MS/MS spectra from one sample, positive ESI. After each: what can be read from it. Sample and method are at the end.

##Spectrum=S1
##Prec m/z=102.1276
(46.064, 5) "C2H8N+ loss of C4H8"
(58.031, 2)
(58.065, 32) "C3H8N+ loss of C3H8"
(59.060, 22)
(59.068, 3)
(60.047, 5)
(72.080, 6)
(73.080, 4)
(74.045, 2)
(74.096, 19) "C4H12N+ loss of C2H4"
(84.082, 2)
(94.945, 3)
(102.128, 100) "C6H16N+ precursor"
Best ion formula, uncertain: C6H16N+. This spectrum alone may not be enough to confirm it. Confidence 0.72. It comes off at 11.4 min.
Candidates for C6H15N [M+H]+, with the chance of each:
- Triethylamine, CCN(CC)CC (0.25)
- hexylamine, CCCCCCN (0.17)
- other (0.58)

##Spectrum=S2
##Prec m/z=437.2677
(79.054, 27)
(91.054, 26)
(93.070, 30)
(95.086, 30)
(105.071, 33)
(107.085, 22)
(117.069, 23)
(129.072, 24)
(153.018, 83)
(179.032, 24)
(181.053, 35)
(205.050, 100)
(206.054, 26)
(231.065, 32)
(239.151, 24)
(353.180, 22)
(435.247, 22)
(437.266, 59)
Fragments with one fitting formula: 107.085 C8H11+, 105.071 C8H9+, 93.070 C7H9+, 91.054 C7H7+, 79.054 C6H7+. Commonly read as 91.054 (benzyl or tropylium), though other structures fit. No formula scored well. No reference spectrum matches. It comes off at 11.3 min.

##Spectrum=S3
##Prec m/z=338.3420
(69.071, 28) "C5H9+"
(83.085, 50) "C6H11+"
(95.086, 67) "C7H11+"
(97.065, 48) "C6H9O+"
(97.101, 56) "C7H13+"
(100.076, 40) "C5H10NO+"
(107.085, 33) "C8H11+"
(109.101, 40) "C8H13+"
(111.117, 37) "C8H15+"
(115.096, 29)
(121.103, 34)
(125.097, 35) "C8H13O+"
(149.133, 35) "C11H17+"
(303.302, 43)
(303.312, 30)
(321.312, 42)
(321.326, 45)
(338.342, 100) "C22H44NO+ precursor"
C22H44NO+; most likely C22H43NO as [M+H]+. No structure assigned. Class: Fatty Acyls. Confidence 0.85. It comes off at 11.6 min.

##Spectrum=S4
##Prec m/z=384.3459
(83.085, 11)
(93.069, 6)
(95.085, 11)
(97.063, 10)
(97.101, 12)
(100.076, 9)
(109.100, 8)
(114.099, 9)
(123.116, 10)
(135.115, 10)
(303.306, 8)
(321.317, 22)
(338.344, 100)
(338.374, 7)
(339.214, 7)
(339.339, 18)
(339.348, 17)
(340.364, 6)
C23H46NO3+; most likely C23H45NO3 as [M+H]+. No structure assigned. It comes off at 11.6 min.

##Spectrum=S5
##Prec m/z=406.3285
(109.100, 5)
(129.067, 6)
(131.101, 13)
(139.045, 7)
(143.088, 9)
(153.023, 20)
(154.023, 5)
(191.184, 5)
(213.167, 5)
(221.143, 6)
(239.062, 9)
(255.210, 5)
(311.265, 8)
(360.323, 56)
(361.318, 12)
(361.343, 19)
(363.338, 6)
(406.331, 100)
Ion formula C25H44NO3+; adduct and structure open. A better scan would help confirm this. It comes off at 11.4 min.

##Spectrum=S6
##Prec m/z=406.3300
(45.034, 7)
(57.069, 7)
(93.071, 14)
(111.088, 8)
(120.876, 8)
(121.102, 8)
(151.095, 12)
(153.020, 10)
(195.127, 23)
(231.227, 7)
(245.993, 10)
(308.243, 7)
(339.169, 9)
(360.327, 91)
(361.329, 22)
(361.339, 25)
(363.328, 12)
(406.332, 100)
Formula candidates: C25H44NO3+, score 0.13. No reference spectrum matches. It comes off at 11.6 min.

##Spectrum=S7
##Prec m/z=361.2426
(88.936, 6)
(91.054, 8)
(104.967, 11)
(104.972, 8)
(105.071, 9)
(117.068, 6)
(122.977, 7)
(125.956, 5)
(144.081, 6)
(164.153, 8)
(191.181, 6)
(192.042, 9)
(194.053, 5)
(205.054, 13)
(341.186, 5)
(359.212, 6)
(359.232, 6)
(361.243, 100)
Fragments with one fitting formula: 144.081 C10H10N+, 91.054 C7H7+. Commonly read as 91.054 (benzyl or tropylium), though other structures fit. No formula scored well. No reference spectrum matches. It comes off at 11.7 min.

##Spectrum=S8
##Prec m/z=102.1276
(46.065, 9) "C2H8N+ loss of C4H8"
(58.065, 35) "C3H8N+ loss of C3H8"
(58.990, 2)
(59.060, 22)
(59.068, 3)
(72.080, 5) "C4H10N+ loss of C2H6"
(74.097, 19) "C4H12N+ loss of C2H4"
(75.098, 3)
(102.128, 100) "C6H16N+ precursor"
[M+H]+ of C6H15N; best candidate, uncertain: Triethylamine, CCN(CC)CC. This spectrum alone may not be enough to confirm it. Confidence 0.55. It comes off at 11.6 min.
Candidates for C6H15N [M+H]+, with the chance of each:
- Triethylamine, CCN(CC)CC (0.55)
- other (0.45)

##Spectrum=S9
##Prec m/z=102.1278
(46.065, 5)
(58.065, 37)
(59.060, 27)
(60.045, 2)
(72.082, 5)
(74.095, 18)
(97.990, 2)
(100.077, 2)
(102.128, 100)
Best ion formula, uncertain: C6H16N+. This spectrum alone may not be enough to confirm it. It comes off at 11.5 min.

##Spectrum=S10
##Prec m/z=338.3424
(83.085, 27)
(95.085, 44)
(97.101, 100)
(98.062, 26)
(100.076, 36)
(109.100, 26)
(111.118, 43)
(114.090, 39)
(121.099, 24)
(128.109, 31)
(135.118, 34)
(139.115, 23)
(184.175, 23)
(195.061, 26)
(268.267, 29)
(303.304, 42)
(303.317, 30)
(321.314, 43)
Formula candidates: C22H44NO+, score 0.54. Top candidate: [M+H]+ of C22H43NO. Assuming C22H44NO+: peaks explained: 321.314 C22H41O+, 303.304 C22H39+, 111.118 C8H15+, 109.100 C8H13+, 100.076 C5H10NO+, 97.101 C7H13+, 95.085 C7H11+, 83.085 C6H11+. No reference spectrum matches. It comes off at 11.3 min.

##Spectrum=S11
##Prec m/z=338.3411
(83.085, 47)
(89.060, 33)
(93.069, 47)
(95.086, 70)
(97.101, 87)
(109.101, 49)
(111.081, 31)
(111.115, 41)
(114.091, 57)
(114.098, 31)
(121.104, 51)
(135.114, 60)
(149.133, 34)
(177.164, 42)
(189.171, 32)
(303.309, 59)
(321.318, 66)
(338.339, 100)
Fragments with one fitting formula: 111.081 C7H11O+, 109.101 C8H13+, 97.101 C7H13+, 95.086 C7H11+, 93.069 C7H9+, 89.060 C4H9O2+, 83.085 C6H11+. Commonly read as 89.060 (polyethylene glycol unit), though other structures fit. No formula scored well. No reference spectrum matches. It comes off at 11.4 min.

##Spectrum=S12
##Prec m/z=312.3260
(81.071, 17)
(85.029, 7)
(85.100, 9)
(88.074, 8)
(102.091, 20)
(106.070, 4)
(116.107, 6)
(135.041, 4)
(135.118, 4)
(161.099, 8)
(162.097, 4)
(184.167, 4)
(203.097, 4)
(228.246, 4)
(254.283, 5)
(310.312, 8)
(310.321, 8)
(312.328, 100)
Best ion formula, uncertain: C20H42NO+. It comes off at 11.4 min.

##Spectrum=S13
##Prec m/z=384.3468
(69.069, 11) "C5H9+"
(81.069, 12)
(83.085, 15) "C6H11+"
(93.070, 11) "C7H9+"
(95.087, 25)
(97.101, 29) "C7H13+"
(100.076, 17) "C5H10NO+"
(107.086, 10) "C8H11+"
(109.102, 12)
(111.118, 13) "C8H15+"
(121.100, 9) "C9H13+"
(135.116, 19) "C10H15+"
(149.133, 10) "C11H17+"
(303.303, 10)
(321.315, 34) "C22H41O+ loss of CH5NO2"
(338.343, 100) "C22H44NO+ loss of CH2O2"
(339.343, 33)
(339.353, 27)
C23H46NO3+; most likely C23H45NO3 as [M+H]+. No structure assigned. Confidence 0.73. It comes off at 11.4 min.

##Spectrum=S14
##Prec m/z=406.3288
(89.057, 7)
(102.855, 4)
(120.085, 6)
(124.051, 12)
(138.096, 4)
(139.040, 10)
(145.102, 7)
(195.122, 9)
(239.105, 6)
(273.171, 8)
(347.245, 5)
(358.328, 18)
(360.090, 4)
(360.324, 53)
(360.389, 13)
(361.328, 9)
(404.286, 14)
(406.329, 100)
Neutral losses: CH2O2 to 360.324, CH4S to 358.328. No formula scored well. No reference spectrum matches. It comes off at 11.6 min.

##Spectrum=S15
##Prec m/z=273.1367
(45.963, 10)
(106.065, 11) "C7H8N+"
(123.115, 7)
(131.065, 9)
(156.078, 9)
(166.062, 8)
(167.072, 29) "C12H9N+•"
(168.080, 24) "C12H10N+"
(180.081, 100) "C13H10N+ loss of C6H7N"
(180.896, 7)
(181.073, 11)
(181.087, 55)
(182.092, 18)
(182.102, 10)
(182.172, 7)
(201.166, 10)
(271.188, 12)
(273.140, 46) "C19H17N2+ precursor"
C19H17N2+; most likely C19H16N2 as [M+H]+. No structure assigned. A better scan would help confirm this. Confidence 0.75. It comes off at 11.6 min.

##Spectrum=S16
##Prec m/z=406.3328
(89.061, 11)
(91.036, 6)
(95.089, 4)
(105.074, 10)
(133.086, 7)
(163.132, 5)
(181.086, 9) "C10H13O3+"
(195.123, 12)
(203.184, 6)
(211.158, 15)
(253.717, 11)
(360.326, 73) "C24H42NO+ loss of CH2O2"
(360.379, 6)
(361.299, 13) "C23H39NO2+•"
(361.327, 23)
(361.343, 12)
(404.342, 7)
(406.331, 100) "C25H44NO3+ precursor"
C25H44NO3+; most likely C25H43NO3 as [M+H]+. No structure assigned. A better scan would help confirm this. Confidence 0.72. It comes off at 11.6 min.

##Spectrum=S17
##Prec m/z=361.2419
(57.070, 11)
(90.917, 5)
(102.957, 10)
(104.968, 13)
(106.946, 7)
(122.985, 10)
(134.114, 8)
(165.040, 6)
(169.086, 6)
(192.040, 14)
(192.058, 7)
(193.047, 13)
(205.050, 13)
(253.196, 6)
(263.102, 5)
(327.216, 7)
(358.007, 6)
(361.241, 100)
Fragments with one fitting formula: 57.070 C4H9+. No formula scored well. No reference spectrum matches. It comes off at 11.6 min.

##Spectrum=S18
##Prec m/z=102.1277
(46.030, 3)
(46.047, 2)
(46.066, 10) "C2H8N+ loss of C4H8"
(58.064, 34) "C3H8N+ loss of C3H8"
(59.061, 9)
(60.043, 3)
(60.062, 2)
(72.080, 2) "C4H10N+ loss of C2H6"
(74.074, 2)
(74.097, 18) "C4H12N+ loss of C2H4"
(76.105, 2)
(81.082, 4)
(102.128, 100) "C6H16N+ precursor"
[M+H]+ of C6H15N; best candidate, uncertain: Triethylamine, CCN(CC)CC. This spectrum alone may not be enough to confirm it. Confidence 0.51. It comes off at 11.6 min.
Candidates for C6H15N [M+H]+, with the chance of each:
- Triethylamine, CCN(CC)CC (0.51)
- other (0.49)

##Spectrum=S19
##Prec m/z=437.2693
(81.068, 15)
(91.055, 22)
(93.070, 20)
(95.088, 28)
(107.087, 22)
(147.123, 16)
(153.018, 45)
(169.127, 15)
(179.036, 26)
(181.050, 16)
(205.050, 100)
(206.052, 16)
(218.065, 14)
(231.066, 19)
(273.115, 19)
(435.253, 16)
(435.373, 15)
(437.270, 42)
Best ion formula, uncertain: C28H37O4+. A better scan would help confirm this. It comes off at 11.4 min.

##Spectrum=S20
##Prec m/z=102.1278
(46.065, 7) "C2H8N+ loss of C4H8"
(58.065, 30) "C3H8N+ loss of C3H8"
(59.060, 14)
(72.082, 4)
(74.097, 27) "C4H12N+ loss of C2H4"
(102.127, 100) "C6H16N+ precursor"
Likely Triethylamine, CCN(CC)CC (C6H15N, [M+H]+). Class: Organonitrogen compounds. Confidence 0.82. It comes off at 11.4 min.
Candidates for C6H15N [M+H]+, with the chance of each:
- Triethylamine, CCN(CC)CC (0.82)
- other (0.18)

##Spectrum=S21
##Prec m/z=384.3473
(57.071, 11) "C4H9+"
(81.069, 15) "C6H9+"
(83.086, 19) "C6H11+"
(95.086, 12) "C7H11+"
(97.100, 22) "C7H13+"
(100.075, 9) "C5H10NO+"
(107.084, 10)
(109.100, 9) "C8H13+"
(114.092, 10) "C6H12NO+"
(125.098, 13)
(135.121, 13)
(149.143, 7)
(170.151, 10)
(303.307, 8)
(321.317, 19)
(322.321, 9)
(338.341, 100) "C22H44NO+ loss of CH2O2"
(339.347, 30)
Ion formula C23H46NO3+; adduct and structure open. A better scan would help confirm this. Confidence 0.97. It comes off at 11.4 min.

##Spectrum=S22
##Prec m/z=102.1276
(46.060, 1)
(46.067, 5)
(58.065, 30) "C3H8N+ loss of C3H8"
(59.060, 12)
(59.069, 2)
(60.045, 3)
(72.081, 6) "C4H10N+ loss of C2H6"
(74.096, 17) "C4H12N+ loss of C2H4"
(75.046, 1)
(75.098, 2)
(85.030, 1)
(102.128, 100) "C6H16N+ precursor"
[M+H]+ of C6H15N; best candidate, uncertain: Triethylamine, CCN(CC)CC. This spectrum alone may not be enough to confirm it. Confidence 0.52. It comes off at 11.7 min.
Candidates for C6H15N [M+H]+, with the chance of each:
- Triethylamine, CCN(CC)CC (0.52)
- other (0.48)

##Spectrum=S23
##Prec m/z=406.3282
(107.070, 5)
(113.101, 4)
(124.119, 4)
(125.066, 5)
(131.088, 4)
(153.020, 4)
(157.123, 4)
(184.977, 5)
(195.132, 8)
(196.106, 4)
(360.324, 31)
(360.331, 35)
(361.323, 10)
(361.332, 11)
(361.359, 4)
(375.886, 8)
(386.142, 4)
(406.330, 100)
Ion formula C25H44NO3+; adduct and structure open. A better scan would help confirm this. It comes off at 11.4 min.

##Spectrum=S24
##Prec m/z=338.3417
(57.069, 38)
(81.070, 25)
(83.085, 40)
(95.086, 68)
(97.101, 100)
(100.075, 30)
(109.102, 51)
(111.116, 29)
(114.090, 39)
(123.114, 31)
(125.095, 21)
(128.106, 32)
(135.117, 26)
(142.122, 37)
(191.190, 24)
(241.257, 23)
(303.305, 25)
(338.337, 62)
Neutral losses: H2O + NH3 to 303.305. Formula candidates: C22H44NO+, score 0.75. Top candidate: [M+H]+ of C22H43NO. Assuming C22H44NO+: assigned ions: 303.305 C22H39+, 142.122 C8H16NO+, 135.117 C10H15+, 128.106 C7H14NO+, 125.095 C8H13O+, 111.116 C8H15+, 109.102 C8H13+, 100.075 C5H10NO+, 97.101 C7H13+, 95.086 C7H11+, 83.085 C6H11+, 81.070 C6H9+, 57.069 C4H9+. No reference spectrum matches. It comes off at 11.4 min.

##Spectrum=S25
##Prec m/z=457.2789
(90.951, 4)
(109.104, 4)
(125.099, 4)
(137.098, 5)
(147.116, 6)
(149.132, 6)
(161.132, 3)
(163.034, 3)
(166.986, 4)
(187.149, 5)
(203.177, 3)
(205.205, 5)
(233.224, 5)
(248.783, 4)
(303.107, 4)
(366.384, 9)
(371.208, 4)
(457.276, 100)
Fragments with one fitting formula: 161.132 C12H17+, 149.132 C11H17+. No formula scored well. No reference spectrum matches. It comes off at 11.4 min.

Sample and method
Sample origin: Dictyotales
Instrument: UHPLC-ESI-MS qTof
Preparation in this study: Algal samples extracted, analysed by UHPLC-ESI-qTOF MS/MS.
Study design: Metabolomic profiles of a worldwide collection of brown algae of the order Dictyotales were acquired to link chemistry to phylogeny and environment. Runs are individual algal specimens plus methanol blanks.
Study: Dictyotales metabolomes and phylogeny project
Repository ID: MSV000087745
